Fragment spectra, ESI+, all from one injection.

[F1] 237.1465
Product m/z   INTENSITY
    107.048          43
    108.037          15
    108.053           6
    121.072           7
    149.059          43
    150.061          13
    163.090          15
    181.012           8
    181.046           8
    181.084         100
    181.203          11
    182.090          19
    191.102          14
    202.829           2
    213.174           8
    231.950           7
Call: Likely formula C14H20O3 ([M+H]+, ion C14H21O3+). This scan alone may not settle the call. RT = 6.5 min.
Structure candidates for C14H20O3 [M+H]+, most likely first: 0.06 methyl 3-[4-(2-methylpropoxy)phenyl]propanoate, COC(=O)CCc1ccc(OCC(C)C)cc1 | 0.05 methyl 3-(3-tert-butyl-4-hydroxyphenyl)propanoate, COC(=O)CCc1ccc(O)c(C(C)(C)C)c1 | 0.89 other
Peaks: 107.048 C7H7O+ | 149.059 C9H9O2+ (loss of C5H12O) | 181.084 C10H13O3+ (loss of C4H8)

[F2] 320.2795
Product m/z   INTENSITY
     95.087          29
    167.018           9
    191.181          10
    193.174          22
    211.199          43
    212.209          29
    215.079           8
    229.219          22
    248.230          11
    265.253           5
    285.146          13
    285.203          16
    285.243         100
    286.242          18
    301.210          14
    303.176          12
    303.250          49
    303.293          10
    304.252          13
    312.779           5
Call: Composition C17H38NO4+; not identified further. Another ion of the same compound would help confirm this. RT = 6.5 min

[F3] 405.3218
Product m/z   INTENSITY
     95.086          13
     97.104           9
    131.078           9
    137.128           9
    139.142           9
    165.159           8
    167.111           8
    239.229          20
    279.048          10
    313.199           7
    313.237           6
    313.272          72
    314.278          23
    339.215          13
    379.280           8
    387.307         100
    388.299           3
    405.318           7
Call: Tentative formulas, best first: C23H41N4O2+ (score 0.50, explains 47%); C22H45O6+ (score 0.48, explains 41%). The first would be C23H40N4O2 as [M+H]+. Under C23H41N4O2+: fragments: 387.307 C23H39N4O+, 95.086 C7H11+. RT = 6.9 min

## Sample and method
Acquired on: maXis
Sample metadata: run type: blank
Dataset: Staphylococcus healthy skin isolates
Accession: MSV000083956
